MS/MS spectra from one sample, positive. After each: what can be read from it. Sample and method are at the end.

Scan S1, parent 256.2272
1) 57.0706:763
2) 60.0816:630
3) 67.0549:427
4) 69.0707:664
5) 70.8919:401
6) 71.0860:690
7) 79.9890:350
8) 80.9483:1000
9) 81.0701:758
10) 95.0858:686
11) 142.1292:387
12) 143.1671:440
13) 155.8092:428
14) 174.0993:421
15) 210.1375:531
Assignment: The ion is C15H30NO2+. Estimated probability 0.95. Retention 9.8 min.
Peak formulas, by exact mass: 57.0706 C4H9+; 60.0816 C3H10N+; 67.0549 C5H7+; 69.0707 C5H9+; 71.0860 C5H11+; 81.0701 C6H9+; 95.0858 C7H11+
Ranked candidates for C15H26O2 [M+NH4]+: 0.04 [(2E)-3,7-dimethylocta-2,6-dienyl] pentanoate, CCCCC(=O)OCC=C(C)CCC=C(C)C; 0.04 Geranyl 3-methylbutanoate, CC(C)=CCCC(C)=CCOC(=O)CC(C)C; 0.04 Linalyl isovalerate, C=CC(C)(CCC=C(C)C)OC(=O)CC(C)C; 0.88 something else

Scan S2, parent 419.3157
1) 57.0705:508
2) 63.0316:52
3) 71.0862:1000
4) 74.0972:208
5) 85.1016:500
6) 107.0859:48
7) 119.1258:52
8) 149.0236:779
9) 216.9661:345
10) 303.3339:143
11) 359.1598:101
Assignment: C26H43O4+; most likely C26H42O4 as [M+H]+. No structure assigned. Estimated probability 0.95. Retention 9.8 min.
Peak formulas, by exact mass: 57.0705 C4H9+; 71.0862 C5H11+; 85.1016 C6H13+; 107.0859 C8H11+; 149.0236 C8H5O3+
Ranked candidates for C26H42O4 [M+H]+: 0.30 Diisononyl phthalate, CC(C)CCCCCCOC(=O)c1ccccc1C(=O)OCCCCCCC(C)C; 0.05 Bis(3,5,5-trimethylhexyl) phthalate, CC(CCOC(=O)c1ccccc1C(=O)OCCC(C)CC(C)(C)C)CC(C)(C)C; 0.03 bis(2,4-dimethylheptyl) benzene-1,2-dicarboxylate, CCCC(C)CC(C)COC(=O)c1ccccc1C(=O)OCC(C)CC(C)CCC; 0.62 something else

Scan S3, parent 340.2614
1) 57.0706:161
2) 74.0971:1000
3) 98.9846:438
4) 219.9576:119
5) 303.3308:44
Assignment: Fragments with one fitting formula: 74.0971 C4H12N+, 57.0706 C4H9+. No formula scored well. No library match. Retention 9.8 min.

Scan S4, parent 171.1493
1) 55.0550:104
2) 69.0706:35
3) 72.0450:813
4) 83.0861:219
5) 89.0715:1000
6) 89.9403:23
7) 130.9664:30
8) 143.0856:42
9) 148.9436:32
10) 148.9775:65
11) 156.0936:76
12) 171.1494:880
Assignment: C9H19N2O+; most likely C9H18N2O as [M+H]+. No structure assigned. Estimated probability 0.89. Retention 9.8 min.
Peak formulas, by exact mass: 55.0550 C4H7+; 72.0450 C3H6NO+ (C6H13N lost); 83.0861 C6H11+ (C3H8N2O lost); 89.0715 C3H9N2O+ (C6H10 lost); 171.1494 precursor
Ranked candidates for C9H18N2O [M+H]+: 0.14 3-Cyclohexyl-1,1-dimethylurea, CN(C)C(=O)NC1CCCCC1; 0.86 something else

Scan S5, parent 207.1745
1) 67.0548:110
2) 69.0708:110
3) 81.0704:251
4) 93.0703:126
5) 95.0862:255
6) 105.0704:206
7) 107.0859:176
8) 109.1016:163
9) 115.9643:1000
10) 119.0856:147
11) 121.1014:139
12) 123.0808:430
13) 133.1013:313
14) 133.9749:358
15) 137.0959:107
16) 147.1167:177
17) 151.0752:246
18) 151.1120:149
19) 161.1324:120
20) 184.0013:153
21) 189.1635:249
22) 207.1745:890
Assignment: C14H23O+; most likely C14H22O as [M+H]+. No structure assigned. Estimated probability 0.86. Retention 9.8 min.
Peak formulas, by exact mass: 67.0548 C5H7+; 69.0708 C5H9+; 81.0704 C6H9+; 93.0703 C7H9+; 95.0862 C7H11+; 105.0704 C8H9+; 107.0859 C8H11+; 109.1016 C8H13+ (C6H10O lost); 119.0856 C9H11+ (C5H12O lost); 121.1014 C9H13+ (C5H10O lost); 123.0808 C8H11O+ (C6H12 lost); 133.1013 C10H13+ (C4H10O lost); 137.0959 C9H13O+ (C5H10 lost); 147.1167 C11H15+ (C3H8O lost); 151.1120 C10H15O+ (C4H8 lost); 161.1324 C12H17+ (C2H6O lost); 189.1635 C14H21+ (H2O lost); 207.1745 precursor

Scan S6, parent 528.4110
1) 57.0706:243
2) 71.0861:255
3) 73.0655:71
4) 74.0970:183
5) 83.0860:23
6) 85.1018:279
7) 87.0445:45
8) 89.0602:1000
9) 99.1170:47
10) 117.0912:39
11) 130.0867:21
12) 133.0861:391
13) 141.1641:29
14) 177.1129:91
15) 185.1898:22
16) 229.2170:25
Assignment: [M+NH4]+ of C26H54O9; probably CCCCCCCCCCOCCOCCOCCOCCOCCOCCOCCOCCO or a near isomer. Estimated probability 0.71. Retention 9.9 min.
Peak formulas, by exact mass: 57.0706 C4H9+; 71.0861 C5H11+; 73.0655 C4H9O+; 85.1018 C6H13+; 87.0445 C4H7O2+; 89.0602 C4H9O2+; 99.1170 C7H15+; 133.0861 C6H13O3+; 177.1129 C8H17O4+
Ranked candidates for C26H54O9 [M+NH4]+: 0.71 CCCCCCCCCCOCCOCCOCCOCCOCCOCCOCCOCCO; 0.29 something else

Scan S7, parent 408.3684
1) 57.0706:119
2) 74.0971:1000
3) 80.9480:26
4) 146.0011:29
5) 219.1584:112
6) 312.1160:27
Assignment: Fragments with one fitting formula: 74.0971 C4H12N+, 57.0706 C4H9+. No formula scored well. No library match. Retention 9.9 min.

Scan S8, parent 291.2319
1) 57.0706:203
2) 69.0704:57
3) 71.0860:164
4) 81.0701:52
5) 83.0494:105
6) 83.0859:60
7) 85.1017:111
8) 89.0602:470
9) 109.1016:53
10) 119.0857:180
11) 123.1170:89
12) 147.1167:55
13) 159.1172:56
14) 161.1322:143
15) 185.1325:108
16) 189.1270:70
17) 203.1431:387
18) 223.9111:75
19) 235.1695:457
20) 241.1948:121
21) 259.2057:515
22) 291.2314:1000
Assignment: C19H31O2+; most likely C19H30O2 as [M+H]+. No structure assigned. Estimated probability 0.79. Retention 9.9 min.
Peak formulas, by exact mass: 57.0706 C4H9+; 69.0704 C5H9+; 71.0860 C5H11+; 81.0701 C6H9+; 83.0494 C5H7O+; 83.0859 C6H11+; 85.1017 C6H13+; 109.1016 C8H13+; 119.0857 C9H11+; 123.1170 C9H15+; 147.1167 C11H15+; 159.1172 C12H15+; 161.1322 C12H17+; 203.1431 C14H19O+ (C5H12O lost); 235.1695 C15H23O2+ (C4H8 lost); 259.2057 C18H27O+ (CH4O lost); 291.2314 precursor

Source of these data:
Source given for the study: environmental samples
Instrument: Q Exactive HF
Preparation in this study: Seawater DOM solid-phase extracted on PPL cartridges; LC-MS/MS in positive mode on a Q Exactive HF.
Material: seawater dissolved organic matter
Extract: PPL solid-phase extraction
Method: LC-MS/MS positive mode, Q Exactive HF
Setting: ocean cast 12
Title: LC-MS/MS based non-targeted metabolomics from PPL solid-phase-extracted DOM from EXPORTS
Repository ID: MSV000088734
